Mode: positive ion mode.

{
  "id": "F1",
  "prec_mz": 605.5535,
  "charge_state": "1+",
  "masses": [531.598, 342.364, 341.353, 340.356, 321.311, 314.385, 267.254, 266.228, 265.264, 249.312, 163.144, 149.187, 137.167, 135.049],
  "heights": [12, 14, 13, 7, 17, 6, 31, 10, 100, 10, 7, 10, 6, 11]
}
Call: Ion formula C39H73O4+; adduct and structure open. A better scan would help confirm this. Some main peaks are unassigned, so the spectrum may be mixed. RT = 17.7 min

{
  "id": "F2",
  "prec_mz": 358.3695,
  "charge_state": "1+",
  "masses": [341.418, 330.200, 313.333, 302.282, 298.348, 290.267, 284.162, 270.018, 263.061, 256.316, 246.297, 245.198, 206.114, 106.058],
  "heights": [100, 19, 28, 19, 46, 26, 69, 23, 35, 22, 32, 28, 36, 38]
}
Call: Ion formula C22H48NO2+; adduct and structure open. RT = 17.7 min

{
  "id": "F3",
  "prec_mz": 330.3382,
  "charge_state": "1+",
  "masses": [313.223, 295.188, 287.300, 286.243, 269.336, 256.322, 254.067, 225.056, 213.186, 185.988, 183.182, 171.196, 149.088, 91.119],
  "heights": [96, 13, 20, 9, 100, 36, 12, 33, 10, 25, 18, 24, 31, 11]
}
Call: Ion formula probably C20H44NO2+. Some main peaks are unassigned, so the spectrum may be mixed. RT = 17.7 min

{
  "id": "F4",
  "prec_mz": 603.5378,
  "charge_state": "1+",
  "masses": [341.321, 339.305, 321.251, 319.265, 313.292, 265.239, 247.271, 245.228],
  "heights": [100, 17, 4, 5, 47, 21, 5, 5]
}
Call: Ion formula probably C39H71O4+. A better scan would help confirm this. Confidence 0.84. RT = 17.8 min.
Peaks: 245.228: C18H29+; 313.292: C23H37+; 319.265: C21H35O2+; 341.321: C25H41+

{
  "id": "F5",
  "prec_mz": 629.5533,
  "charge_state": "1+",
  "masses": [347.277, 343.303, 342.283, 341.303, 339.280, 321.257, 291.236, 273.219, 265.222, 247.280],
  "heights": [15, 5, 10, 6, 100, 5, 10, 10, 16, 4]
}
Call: Ion formula probably C41H73O4+. A better scan would help confirm this. Some main peaks are unassigned, so the spectrum may be mixed. RT = 17.8 min

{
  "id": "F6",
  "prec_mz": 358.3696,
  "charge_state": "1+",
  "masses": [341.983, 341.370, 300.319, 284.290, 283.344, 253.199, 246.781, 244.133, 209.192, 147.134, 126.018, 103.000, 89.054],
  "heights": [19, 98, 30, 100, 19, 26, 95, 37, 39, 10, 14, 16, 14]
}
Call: Ion formula probably C22H48NO2+. RT = 17.8 min

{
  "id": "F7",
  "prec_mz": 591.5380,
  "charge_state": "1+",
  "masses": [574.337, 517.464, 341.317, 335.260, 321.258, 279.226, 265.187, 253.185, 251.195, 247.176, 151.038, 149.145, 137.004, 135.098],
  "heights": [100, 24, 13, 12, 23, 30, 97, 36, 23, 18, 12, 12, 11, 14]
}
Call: Ion formula probably C38H71O4+. Some main peaks are unassigned, so the spectrum may be mixed. RT = 17.9 min

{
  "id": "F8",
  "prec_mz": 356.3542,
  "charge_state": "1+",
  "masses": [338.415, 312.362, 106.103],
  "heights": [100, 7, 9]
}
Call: Ion formula C22H46NO2+; adduct and structure open. Some main peaks are unassigned, so the spectrum may be mixed. RT = 17.9 min

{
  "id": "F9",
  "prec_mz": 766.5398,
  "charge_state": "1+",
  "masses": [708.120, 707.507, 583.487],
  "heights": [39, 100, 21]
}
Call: C41H78NNaO8P+; most likely C41H78NO8P as [M+Na]+. No structure assigned. Class: Glycerophospholipids. A better scan would help confirm this. Confidence 0.92. RT = 17.9 min.
Peaks: 707.507: C41H72O7P+ loss of H6NNaO

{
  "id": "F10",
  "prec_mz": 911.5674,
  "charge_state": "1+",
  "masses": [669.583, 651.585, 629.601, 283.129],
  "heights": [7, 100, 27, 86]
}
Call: C47H85NaO13P+; most likely C47H85O13P as [M+Na]+. No structure assigned. A better scan would help confirm this. Confidence 0.75. RT = 18.0 min.
Peaks: 651.585: C39H81NaO3P+

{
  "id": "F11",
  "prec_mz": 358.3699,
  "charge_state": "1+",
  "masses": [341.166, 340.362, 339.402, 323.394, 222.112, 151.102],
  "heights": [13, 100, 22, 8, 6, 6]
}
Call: Ion formula probably C22H48NO2+. RT = 18.0 min

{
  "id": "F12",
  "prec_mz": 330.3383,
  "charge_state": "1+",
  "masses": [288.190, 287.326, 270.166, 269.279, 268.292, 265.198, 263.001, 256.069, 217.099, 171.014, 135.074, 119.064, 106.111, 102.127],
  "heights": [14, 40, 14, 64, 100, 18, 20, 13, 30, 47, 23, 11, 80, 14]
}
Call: Ion formula probably C20H44NO2+. Some main peaks are unassigned, so the spectrum may be mixed. RT = 18.0 min

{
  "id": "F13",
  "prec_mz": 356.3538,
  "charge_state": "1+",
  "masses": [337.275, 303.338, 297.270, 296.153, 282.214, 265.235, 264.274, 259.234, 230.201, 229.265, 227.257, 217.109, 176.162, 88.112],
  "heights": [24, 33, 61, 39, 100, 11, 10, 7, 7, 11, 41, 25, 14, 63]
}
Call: Ion formula probably C22H46NO2+. Some main peaks are unassigned, so the spectrum may be mixed. RT = 18.0 min

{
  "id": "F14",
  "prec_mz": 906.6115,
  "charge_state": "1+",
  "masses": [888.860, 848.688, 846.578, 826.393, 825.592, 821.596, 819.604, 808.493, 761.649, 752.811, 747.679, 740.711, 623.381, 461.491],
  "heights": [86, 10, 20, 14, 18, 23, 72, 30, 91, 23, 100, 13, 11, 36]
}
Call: Ion formula probably C47H89NO13P+. RT = 18.1 min

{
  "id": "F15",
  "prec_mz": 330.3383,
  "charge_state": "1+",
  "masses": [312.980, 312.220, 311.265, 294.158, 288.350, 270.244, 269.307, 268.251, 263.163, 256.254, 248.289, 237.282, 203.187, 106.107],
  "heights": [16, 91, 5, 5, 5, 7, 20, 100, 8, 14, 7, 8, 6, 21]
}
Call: Ion formula probably C20H44NO2+. Some main peaks are unassigned, so the spectrum may be mixed. RT = 18.2 min

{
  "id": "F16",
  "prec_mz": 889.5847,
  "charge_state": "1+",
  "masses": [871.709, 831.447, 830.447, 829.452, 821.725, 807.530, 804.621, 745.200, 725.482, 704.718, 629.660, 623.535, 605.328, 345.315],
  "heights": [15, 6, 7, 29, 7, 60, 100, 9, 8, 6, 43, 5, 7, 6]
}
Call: Ion formula probably C47H86O13P+. A better scan would help confirm this. Some main peaks are unassigned, so the spectrum may be mixed. RT = 18.2 min

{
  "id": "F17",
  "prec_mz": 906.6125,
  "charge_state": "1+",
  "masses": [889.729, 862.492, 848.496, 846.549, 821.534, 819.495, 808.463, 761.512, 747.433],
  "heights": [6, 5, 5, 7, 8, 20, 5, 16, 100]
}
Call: Ion formula probably C47H89NO13P+. A better scan would help confirm this. RT = 18.3 min

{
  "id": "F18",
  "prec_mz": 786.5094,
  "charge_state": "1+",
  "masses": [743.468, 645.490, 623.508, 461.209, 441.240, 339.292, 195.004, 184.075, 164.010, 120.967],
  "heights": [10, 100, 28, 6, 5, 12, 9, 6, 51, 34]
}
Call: Ion formula probably C43H74NNaO8P+. Class: Glycerophospholipids. Confidence 0.80. RT = 18.3 min.
Peaks: 164.010: C2H8NNaO4P+; 195.004: C3H9NaO6P+; 339.292: C21H39O3+; 441.240: C21H39NaO6P+; 461.209: C23H35NaO6P+; 623.508: C41H67O4+; 743.468: C41H69NaO8P+ loss of C2H5N

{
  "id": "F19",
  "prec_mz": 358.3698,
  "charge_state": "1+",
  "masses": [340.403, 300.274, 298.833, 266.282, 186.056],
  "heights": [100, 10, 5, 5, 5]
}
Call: Ion formula probably C22H48NO2+. RT = 18.3 min

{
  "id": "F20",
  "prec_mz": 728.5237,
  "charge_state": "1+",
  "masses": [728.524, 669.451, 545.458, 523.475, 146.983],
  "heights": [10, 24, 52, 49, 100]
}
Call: C38H76NNaO8P+; most likely C38H76NO8P as [M+Na]+. No structure assigned. Class: Glycerophospholipids. Confidence 0.90. RT = 18.4 min.
Peaks: 146.983: C2H5NaO4P+; 523.475: C33H63O4+; 545.458: C33H62NaO4+; 669.451: C35H67NaO8P+ loss of C3H9N; 728.524: C38H76NNaO8P+ precursor

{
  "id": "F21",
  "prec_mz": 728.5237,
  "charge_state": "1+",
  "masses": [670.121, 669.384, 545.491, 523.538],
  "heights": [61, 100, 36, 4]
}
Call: Ion formula C38H76NNaO8P+; adduct and structure open. A better scan would help confirm this. Some main peaks are unassigned, so the spectrum may be mixed. RT = 18.4 min

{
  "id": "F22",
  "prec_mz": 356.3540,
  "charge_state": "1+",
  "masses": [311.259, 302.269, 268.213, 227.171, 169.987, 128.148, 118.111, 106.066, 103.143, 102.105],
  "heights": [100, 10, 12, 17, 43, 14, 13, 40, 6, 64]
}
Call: Ion formula C22H46NO2+; adduct and structure open. Some main peaks are unassigned, so the spectrum may be mixed. RT = 18.4 min

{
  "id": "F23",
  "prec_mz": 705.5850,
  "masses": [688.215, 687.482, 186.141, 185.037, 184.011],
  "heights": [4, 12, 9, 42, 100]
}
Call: Ion formula probably C47H77O4+. A better scan would help confirm this. Some main peaks are unassigned, so the spectrum may be mixed. RT = 18.5 min

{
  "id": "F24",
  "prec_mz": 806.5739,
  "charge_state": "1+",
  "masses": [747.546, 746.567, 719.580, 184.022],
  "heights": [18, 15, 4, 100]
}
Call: Ion formula probably C46H81NO8P+. A better scan would help confirm this. RT = 18.6 min

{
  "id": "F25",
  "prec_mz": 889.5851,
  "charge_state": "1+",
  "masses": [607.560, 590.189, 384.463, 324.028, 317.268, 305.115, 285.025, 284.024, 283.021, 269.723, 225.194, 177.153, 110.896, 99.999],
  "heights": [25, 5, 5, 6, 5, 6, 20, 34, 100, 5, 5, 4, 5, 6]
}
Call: Ion formula probably C47H86O13P+. A better scan would help confirm this. RT = 18.6 min

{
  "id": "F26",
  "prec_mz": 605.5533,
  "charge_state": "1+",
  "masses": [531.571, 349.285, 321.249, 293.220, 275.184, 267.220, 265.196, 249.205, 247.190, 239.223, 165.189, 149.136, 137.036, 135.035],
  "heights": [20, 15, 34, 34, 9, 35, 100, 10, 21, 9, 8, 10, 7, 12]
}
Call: Ion formula probably C39H73O4+. Some main peaks are unassigned, so the spectrum may be mixed. RT = 18.7 min

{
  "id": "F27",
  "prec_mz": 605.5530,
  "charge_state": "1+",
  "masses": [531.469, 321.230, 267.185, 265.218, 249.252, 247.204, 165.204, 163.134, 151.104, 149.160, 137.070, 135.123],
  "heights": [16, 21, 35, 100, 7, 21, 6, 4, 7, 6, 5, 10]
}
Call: Ion formula probably C39H73O4+. Confidence 0.58. RT = 18.8 min.
Peaks: 163.134: C8H19O3+; 265.218: C17H29O2+

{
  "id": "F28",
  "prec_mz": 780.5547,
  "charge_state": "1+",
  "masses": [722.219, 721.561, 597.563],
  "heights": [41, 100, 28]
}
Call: Ion formula C42H80NNaO8P+; adduct and structure open. A better scan would help confirm this. RT = 18.9 min

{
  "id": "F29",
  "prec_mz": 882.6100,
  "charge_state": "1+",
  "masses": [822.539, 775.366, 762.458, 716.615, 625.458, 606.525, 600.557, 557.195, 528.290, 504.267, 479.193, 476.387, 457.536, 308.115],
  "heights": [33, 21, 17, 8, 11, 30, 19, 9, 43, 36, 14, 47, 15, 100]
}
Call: Ion formula probably C45H89NO13P+. Another ion of the same compound would help confirm this. RT = 18.9 min

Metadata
Sample origin: Homo sapiens
Mass spectrometer: LTQ Orbitrap Velos
Strain: HEK293T
Treatment: viral protein NSP9 plasmid
Material: cells
Time: 48 h
Project: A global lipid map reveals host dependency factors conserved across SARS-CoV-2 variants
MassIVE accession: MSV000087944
